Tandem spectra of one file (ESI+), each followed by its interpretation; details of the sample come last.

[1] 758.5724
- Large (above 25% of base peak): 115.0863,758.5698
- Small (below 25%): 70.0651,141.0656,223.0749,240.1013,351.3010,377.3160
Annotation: The ion is C42H81NO8P+. This scan alone may not settle the call. Some main peaks are unassigned, so the spectrum may be mixed. RT 1245 s.

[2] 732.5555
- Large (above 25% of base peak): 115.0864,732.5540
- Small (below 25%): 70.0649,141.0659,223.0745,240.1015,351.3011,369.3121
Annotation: Best ion formula, uncertain: C40H79NO8P+. This scan alone may not settle the call. Some main peaks are unassigned, so the spectrum may be mixed. RT 1245 s.

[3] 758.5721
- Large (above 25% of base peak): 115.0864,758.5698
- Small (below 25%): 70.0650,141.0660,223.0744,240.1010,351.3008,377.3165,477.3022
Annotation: The ion is C42H81NO8P+. This scan alone may not settle the call. Some main peaks are unassigned, so the spectrum may be mixed. RT 1247 s.

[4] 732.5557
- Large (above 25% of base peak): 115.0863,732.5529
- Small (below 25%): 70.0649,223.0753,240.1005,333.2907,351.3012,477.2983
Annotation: Best ion formula, uncertain: C40H79NO8P+. This scan alone may not settle the call. Some main peaks are unassigned, so the spectrum may be mixed. RT 1247 s.

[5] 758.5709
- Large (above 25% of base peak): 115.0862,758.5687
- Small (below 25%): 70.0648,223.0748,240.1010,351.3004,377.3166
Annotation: The ion is C42H81NO8P+. This scan alone may not settle the call. Some main peaks are unassigned, so the spectrum may be mixed. RT 1248 s.

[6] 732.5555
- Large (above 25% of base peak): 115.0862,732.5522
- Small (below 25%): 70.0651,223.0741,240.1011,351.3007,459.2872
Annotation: Best ion formula, uncertain: C40H79NO8P+. This scan alone may not settle the call. Some main peaks are unassigned, so the spectrum may be mixed. RT 1248 s.

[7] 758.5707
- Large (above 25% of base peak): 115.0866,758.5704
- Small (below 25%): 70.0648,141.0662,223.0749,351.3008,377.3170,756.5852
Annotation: The ion is C42H81NO8P+. This scan alone may not settle the call. Some main peaks are unassigned, so the spectrum may be mixed. RT 1261 s.

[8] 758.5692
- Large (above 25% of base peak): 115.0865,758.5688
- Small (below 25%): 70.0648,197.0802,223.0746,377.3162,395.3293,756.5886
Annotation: Best ion formula, uncertain: C42H81NO8P+. This scan alone may not settle the call. Some main peaks are unassigned, so the spectrum may be mixed. RT 1262 s.

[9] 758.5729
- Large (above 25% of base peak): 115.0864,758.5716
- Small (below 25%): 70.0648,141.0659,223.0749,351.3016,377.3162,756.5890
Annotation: Best ion formula, uncertain: C42H81NO8P+. This scan alone may not settle the call. Some main peaks are unassigned, so the spectrum may be mixed. RT 1263 s.

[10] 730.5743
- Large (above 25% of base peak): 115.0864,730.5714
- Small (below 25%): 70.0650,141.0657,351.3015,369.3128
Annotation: Fragments with one fitting formula: 141.0657 C6H9N2O2+, 115.0864 C5H11N2O+, 70.0650 C4H8N+. RT 1265 s.

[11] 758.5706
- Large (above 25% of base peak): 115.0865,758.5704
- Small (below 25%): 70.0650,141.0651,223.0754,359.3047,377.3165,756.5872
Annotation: Best ion formula, uncertain: C42H81NO8P+. This scan alone may not settle the call. Some main peaks are unassigned, so the spectrum may be mixed. RT 1266 s.

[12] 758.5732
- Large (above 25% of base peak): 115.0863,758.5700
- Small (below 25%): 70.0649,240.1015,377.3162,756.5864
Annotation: Best ion formula, uncertain: C42H81NO8P+. This scan alone may not settle the call. Some main peaks are unassigned, so the spectrum may be mixed. RT 1269 s.

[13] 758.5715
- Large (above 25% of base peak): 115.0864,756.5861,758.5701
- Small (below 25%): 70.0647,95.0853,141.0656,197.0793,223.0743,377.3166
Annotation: The ion is C42H81NO8P+. This scan alone may not settle the call. Some main peaks are unassigned, so the spectrum may be mixed. RT 1272 s.

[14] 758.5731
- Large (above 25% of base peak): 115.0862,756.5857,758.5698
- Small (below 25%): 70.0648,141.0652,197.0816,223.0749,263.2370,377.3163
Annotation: Best ion formula, uncertain: C42H81NO8P+. This scan alone may not settle the call. Some main peaks are unassigned, so the spectrum may be mixed. RT 1273 s.

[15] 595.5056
- Large (above 25% of base peak): 70.0647 [C4H8N+],115.0864 [C5H11N2O+],595.5032 [C35H67N2O5+ precursor]
- Small (below 25%): 83.0856,95.0849,109.1009,133.0973 [C5H13N2O2+],159.0765
Annotation: Ion C35H67N2O5+, likely [M+H]+ of C35H66N2O5; structure open. RT 1276 s.
Possible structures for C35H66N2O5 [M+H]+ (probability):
0.30 CCCCCCC=CCCCCCCCC(=O)OC(CCCCCC)CCCCCCC(=O)NC(CCCN)C(=O)O
0.07 CCCCC=CCCCCCCCC(=O)OC(CCCCCCCC)CCCCCCC(=O)NC(CCCN)C(=O)O
0.63 none of these

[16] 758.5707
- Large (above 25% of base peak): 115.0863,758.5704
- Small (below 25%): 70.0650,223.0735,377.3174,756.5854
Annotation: The ion is C42H81NO8P+. This scan alone may not settle the call. Some main peaks are unassigned, so the spectrum may be mixed. RT 1276 s.

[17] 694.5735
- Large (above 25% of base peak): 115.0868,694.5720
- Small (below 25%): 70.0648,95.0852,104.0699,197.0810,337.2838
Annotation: Ranked ion formulas (unconfirmed): C40H76N3O6+ 0.14. Fragments with one fitting formula: 115.0868 C5H11N2O+, 95.0852 C7H11+, 70.0648 C4H8N+. RT 1280 s.

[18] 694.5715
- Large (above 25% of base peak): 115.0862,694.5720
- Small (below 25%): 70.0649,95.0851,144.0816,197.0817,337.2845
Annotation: Fragments with one fitting formula: 115.0862 C5H11N2O+, 95.0851 C7H11+, 70.0649 C4H8N+. RT 1282 s.

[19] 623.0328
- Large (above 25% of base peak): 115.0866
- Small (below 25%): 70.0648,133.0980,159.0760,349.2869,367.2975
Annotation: Fragments with one fitting formula: 115.0866 C5H11N2O+, 70.0648 C4H8N+. RT 1282 s.

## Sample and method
Organism or sample type: Vibrio
Instrument: impact II
Study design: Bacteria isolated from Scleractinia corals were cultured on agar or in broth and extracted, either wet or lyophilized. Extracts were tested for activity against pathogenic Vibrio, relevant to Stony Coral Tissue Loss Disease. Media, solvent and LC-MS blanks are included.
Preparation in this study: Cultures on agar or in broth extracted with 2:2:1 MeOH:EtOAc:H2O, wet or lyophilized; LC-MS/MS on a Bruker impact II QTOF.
Run details: medium: agar; extract: Lyophilized; strain: Of-T6-17
Project: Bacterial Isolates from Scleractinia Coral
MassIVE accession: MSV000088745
